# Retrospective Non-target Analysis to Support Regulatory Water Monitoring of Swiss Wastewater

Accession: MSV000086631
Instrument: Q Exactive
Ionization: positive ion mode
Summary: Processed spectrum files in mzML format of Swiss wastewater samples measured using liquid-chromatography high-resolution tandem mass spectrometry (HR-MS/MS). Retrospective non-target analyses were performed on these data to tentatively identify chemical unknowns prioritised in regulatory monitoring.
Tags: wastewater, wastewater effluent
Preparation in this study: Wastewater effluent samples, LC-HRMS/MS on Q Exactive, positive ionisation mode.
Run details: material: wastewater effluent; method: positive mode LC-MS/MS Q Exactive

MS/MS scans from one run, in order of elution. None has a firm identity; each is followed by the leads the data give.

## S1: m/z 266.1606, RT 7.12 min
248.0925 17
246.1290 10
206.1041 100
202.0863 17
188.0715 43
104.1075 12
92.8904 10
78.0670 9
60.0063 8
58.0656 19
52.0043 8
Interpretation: Precursor loses C6H10O5 to 104.1075. Best ion formula, uncertain: C11H24NO6+. This scan alone may not settle the call.

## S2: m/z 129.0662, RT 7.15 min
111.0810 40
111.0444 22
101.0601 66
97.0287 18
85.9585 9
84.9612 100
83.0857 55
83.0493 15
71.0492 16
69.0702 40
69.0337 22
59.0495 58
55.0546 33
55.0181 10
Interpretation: Fragments: 71.0492 C4H7O+, 69.0337 C4H5O+, 59.0495 C3H7O+, 55.0546 C4H7+, 55.0181 C3H3O+. Ion formula C5H9N2O2+; adduct and structure open.

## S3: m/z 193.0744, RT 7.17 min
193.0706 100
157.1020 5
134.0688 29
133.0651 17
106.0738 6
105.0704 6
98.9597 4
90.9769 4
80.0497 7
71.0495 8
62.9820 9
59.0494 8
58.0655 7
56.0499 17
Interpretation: Fragments with one fitting formula: 71.0495 C4H7O+, 59.0494 C3H7O+, 56.0499 C3H6N+.

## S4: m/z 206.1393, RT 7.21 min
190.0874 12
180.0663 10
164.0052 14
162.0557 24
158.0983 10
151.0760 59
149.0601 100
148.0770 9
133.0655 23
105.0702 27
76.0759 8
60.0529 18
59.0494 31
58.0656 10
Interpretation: Fragments with one fitting formula: 76.0759 C3H10NO+, 59.0494 C3H7O+, 58.0656 C3H8N+.

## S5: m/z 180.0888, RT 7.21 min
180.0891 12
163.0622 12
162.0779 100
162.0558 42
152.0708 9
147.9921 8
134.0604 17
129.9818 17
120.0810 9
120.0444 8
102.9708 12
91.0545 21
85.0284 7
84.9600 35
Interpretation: Precursor loses H2O to 162.0779. Fragments with one fitting formula: 162.0779 C7H8N5+, 152.0708 C8H10NO2+, 120.0810 C8H10N+.

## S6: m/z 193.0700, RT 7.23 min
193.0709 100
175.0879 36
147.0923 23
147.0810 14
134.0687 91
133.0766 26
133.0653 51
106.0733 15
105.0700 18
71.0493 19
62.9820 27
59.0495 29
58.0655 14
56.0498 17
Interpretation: Fragments with one fitting formula: 105.0700 C8H9+, 71.0493 C4H7O+, 59.0495 C3H7O+.

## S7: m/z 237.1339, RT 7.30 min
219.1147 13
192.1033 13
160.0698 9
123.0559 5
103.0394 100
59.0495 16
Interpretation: Fragment formulas: 103.0394 C4H7O3+, 59.0495 C3H7O+. C10H21O6+; most likely C10H20O6 as [M+H]+. No structure assigned. Estimated probability 0.81.

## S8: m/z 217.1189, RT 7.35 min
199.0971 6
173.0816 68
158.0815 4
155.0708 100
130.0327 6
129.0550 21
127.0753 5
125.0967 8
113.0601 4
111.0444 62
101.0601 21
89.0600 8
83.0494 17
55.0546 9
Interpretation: Best ion formula, uncertain: C9H17N2O4+. This ion alone may not settle the call. Estimated probability 0.78.
